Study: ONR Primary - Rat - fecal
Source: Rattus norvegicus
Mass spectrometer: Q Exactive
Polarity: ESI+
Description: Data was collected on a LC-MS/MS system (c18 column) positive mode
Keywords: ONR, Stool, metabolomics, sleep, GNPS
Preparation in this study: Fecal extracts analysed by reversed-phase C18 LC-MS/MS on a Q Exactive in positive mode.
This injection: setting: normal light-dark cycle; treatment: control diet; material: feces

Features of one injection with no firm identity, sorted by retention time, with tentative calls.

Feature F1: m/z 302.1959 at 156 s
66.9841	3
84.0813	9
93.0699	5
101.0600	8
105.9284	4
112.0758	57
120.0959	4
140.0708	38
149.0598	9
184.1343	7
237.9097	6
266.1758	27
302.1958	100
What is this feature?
C15H28NO5+; most likely C15H27NO5 as [M+H]+. No structure assigned. (p = 0.89).
Assigned peaks: 302.1958 C15H28NO5+ precursor; 266.1758 C15H24NO3+ (loss of 2 H2O); 184.1343 C10H18NO2+; 149.0598 C9H9O2+; 140.0708 C7H10NO2+; 112.0758 C6H10NO+; 101.0600 C5H9O2+; 93.0699 C7H9+; 84.0813 C5H10N+

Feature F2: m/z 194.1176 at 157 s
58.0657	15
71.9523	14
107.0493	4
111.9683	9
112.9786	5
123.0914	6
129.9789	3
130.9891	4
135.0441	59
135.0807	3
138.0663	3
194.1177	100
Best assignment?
C11H16NO2+; most likely C11H16NO2 as [M]+. No structure assigned. (p = 0.80).
Candidates for C11H16NO2 [M]+, with the chance of each: (4-carboxyphenyl)methyl-trimethylazanium, C[N+](C)(C)Cc1ccc(C(=O)O)cc1: 0.48; (3-carboxyphenyl)methyl-trimethylazanium, C[N+](C)(C)Cc1cccc(C(=O)O)c1: 0.03; none of these: 0.49
Assigned peaks: 194.1177 C11H16NO2+ precursor; 135.0807 C9H11O+ (loss of C2H5NO); 135.0441 C8H7O2+ (loss of C3H9N); 107.0493 C7H7O+ (loss of C4H9NO); 58.0657 C3H8N+

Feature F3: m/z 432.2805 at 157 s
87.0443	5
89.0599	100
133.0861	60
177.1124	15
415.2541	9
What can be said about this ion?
[M+NH4]+ of C18H38O10, probably Nonaethylene glycol, OCCOCCOCCOCCOCCOCCOCCOCCOCCO. Class: Organooxygen compounds. (p = 0.88).
Candidates for C18H38O10 [M+NH4]+, with the chance of each: Nonaethylene glycol, OCCOCCOCCOCCOCCOCCOCCOCCOCCO: 0.88; none of these: 0.12
Assigned peaks: 415.2541 C18H39O10+ (loss of NH3); 177.1124 C8H17O4+ (piece *CCOCCOCCOCCO); 133.0861 C6H13O3+ (piece *CCOCCOCCO); 89.0599 C4H9O2+ (piece *CCOCCO); 87.0443 C4H7O2+

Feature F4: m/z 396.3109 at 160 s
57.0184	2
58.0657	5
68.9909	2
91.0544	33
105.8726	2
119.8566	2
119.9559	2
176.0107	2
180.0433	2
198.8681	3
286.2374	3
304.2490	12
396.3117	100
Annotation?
Tentative composition C23H42NO4+. (p = 0.79).
Assigned peaks: 396.3117 C23H42NO4+ precursor; 304.2490 C16H34NO4+ (loss of C7H8); 286.2374 C16H32NO3+; 91.0544 C7H7+; 58.0657 C3H8N+

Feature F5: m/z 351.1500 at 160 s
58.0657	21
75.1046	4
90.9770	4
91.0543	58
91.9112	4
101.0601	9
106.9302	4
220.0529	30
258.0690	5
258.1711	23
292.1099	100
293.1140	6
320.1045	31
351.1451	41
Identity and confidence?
Low-mass fragments fit 101.0601 C5H9O2+, 91.0543 C7H7+, 58.0657 C3H8N+. Often a marker: 91.0543 (benzyl or tropylium); isomers are possible.

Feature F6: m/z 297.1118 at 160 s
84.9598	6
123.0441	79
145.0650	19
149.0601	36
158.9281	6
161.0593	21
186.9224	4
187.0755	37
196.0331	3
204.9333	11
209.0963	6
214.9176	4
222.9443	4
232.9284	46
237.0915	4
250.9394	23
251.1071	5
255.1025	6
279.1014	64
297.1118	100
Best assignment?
C18H17O4+; most likely C18H16O4 as [M+H]+. No structure assigned. (p = 0.72).
Assigned peaks: 297.1118 C18H17O4+ precursor; 279.1014 C18H15O3+ (loss of H2O); 255.1025 C16H15O3+ (loss of C2H2O); 251.1071 C17H15O2+ (loss of CH2O2); 237.0915 C16H13O2+ (loss of C2H4O2); 209.0963 C15H13O+ (loss of C3H4O3); 187.0755 C12H11O2+; 161.0593 C10H9O2+; 149.0601 C9H9O2+; 145.0650 C10H9O+; 123.0441 C7H7O2+

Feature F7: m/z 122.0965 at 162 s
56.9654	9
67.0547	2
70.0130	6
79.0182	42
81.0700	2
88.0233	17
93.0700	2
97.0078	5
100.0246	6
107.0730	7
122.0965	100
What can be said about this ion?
Ion formula C8H12N+; adduct and structure open. This scan alone may not settle the call.

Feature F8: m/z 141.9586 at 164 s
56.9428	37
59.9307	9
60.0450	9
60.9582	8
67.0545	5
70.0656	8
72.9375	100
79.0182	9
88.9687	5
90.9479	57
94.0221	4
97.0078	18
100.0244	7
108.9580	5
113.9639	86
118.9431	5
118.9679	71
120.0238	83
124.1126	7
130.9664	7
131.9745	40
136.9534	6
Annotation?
Likely inorganic or metal-containing ion. (p = 0.80)

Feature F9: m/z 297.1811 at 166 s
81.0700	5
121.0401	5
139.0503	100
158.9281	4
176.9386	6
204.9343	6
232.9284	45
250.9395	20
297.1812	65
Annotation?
Tentative composition C15H25N2O4+. Another ion of the same compound would help confirm this. (p = 0.59).
Assigned peaks: 297.1812 C15H25N2O4+ precursor; 139.0503 C6H7N2O2+; 121.0401 C6H5N2O+; 81.0700 C6H9+

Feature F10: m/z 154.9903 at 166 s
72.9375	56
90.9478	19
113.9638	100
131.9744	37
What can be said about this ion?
Likely inorganic or metal-containing ion. (p = 0.80)

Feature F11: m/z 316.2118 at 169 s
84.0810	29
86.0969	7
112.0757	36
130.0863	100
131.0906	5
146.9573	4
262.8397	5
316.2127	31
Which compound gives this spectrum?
C16H30NO5+; most likely C16H29NO5 as [M+H]+. No structure assigned. (p = 0.72).
Assigned peaks: 316.2127 C16H30NO5+ precursor; 130.0863 C6H12NO2+; 112.0757 C6H10NO+; 86.0969 C5H12N+; 84.0810 C5H10N+

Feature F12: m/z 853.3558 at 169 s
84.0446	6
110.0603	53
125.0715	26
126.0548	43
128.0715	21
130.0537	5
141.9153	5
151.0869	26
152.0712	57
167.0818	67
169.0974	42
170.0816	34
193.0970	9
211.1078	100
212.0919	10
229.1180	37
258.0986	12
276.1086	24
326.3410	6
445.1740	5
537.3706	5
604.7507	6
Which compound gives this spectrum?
Tentative composition C35H57N4O20+. (p = 0.57).
Assigned peaks: 537.3706 C33H49N2O4+; 276.1086 C11H18NO7+; 258.0986 C11H16NO6+; 229.1180 C10H17N2O4+; 212.0919 C10H14NO4+; 211.1078 C10H15N2O3+; 193.0970 C10H13N2O2+; 170.0816 C8H12NO3+; 169.0974 C8H13N2O2+; 167.0818 C8H11N2O2+; 152.0712 C8H10NO2+; 151.0869 C8H11N2O+; 128.0715 C6H10NO2+; 126.0548 C6H8NO2+; 125.0715 C6H9N2O+; 110.0603 C6H8NO+; 84.0446 C4H6NO+

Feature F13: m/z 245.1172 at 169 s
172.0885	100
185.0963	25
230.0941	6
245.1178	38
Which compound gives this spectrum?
C15H17O3+; most likely C15H16O3 as [M+H]+. No structure assigned. (p = 0.89).
Assigned peaks: 245.1178 C15H17O3+ precursor; 185.0963 C13H13O+ (loss of C2H4O2); 172.0885 C12H12O+•

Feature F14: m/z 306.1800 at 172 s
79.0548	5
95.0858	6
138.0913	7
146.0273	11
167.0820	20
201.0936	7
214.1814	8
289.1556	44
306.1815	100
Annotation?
Tentative composition C16H24N3O3+. (p = 0.65).
Assigned peaks: 306.1815 C16H24N3O3+ precursor; 289.1556 C16H21N2O3+ (loss of NH3); 167.0820 C8H11N2O2+; 138.0913 C8H12NO+; 95.0858 C7H11+; 79.0548 C6H7+

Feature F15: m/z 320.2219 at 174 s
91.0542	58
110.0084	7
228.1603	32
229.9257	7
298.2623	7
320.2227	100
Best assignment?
C19H30NO3+; most likely C19H29NO3 as [M+H]+. No structure assigned. (p = 0.82).
Assigned peaks: 320.2227 C19H30NO3+ precursor; 228.1603 C12H22NO3+ (loss of C7H8); 91.0542 C7H7+

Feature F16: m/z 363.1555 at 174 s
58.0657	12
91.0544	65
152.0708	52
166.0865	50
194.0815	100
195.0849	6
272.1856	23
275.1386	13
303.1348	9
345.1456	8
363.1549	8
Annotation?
Tentative composition C18H23N2O6+. (p = 0.50).
Assigned peaks: 363.1549 C18H23N2O6+ precursor; 345.1456 C18H21N2O5+ (loss of H2O); 303.1348 C16H19N2O4+ (loss of C2H4O2); 275.1386 C15H19N2O3+ (loss of C3H4O3); 194.0815 C10H12NO3+; 166.0865 C9H12NO2+; 152.0708 C8H10NO2+; 91.0544 C7H7+; 58.0657 C3H8N+

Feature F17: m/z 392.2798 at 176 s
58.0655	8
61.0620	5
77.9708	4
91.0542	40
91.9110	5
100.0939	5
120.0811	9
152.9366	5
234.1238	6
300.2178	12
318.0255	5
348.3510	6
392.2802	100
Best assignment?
Tentative composition C23H38NO4+. (p = 0.76).
Candidates for C23H37NO4 [M+H]+, with the chance of each: undecyl 2-[methyl(phenylmethoxycarbonyl)amino]propanoate, CCCCCCCCCCCOC(=O)C(C)N(C)C(=O)OCc1ccccc1: 0.08; dodecyl 3-(phenylmethoxycarbonylamino)propanoate, CCCCCCCCCCCCOC(=O)CCNC(=O)OCc1ccccc1: 0.03; none of these: 0.89
Assigned peaks: 392.2802 C23H38NO4+ precursor; 300.2178 C16H30NO4+ (loss of C7H8); 120.0811 C8H10N+; 91.0542 C7H7+; 58.0655 C3H8N+

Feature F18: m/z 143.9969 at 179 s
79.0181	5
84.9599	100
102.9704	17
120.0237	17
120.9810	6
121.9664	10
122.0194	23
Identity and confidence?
Likely inorganic or metal-containing ion. This scan alone may not settle the call. (p = 0.78)

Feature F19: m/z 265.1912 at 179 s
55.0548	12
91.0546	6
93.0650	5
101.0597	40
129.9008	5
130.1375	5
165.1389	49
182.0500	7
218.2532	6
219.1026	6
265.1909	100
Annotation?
Tentative composition C15H25N2O2+. (p = 0.63).
Assigned peaks: 265.1909 C15H25N2O2+ precursor; 165.1389 C10H17N2+; 101.0597 C5H9O2+; 93.0650 C2H9N2O2+; 91.0546 C7H7+; 55.0548 C4H7+
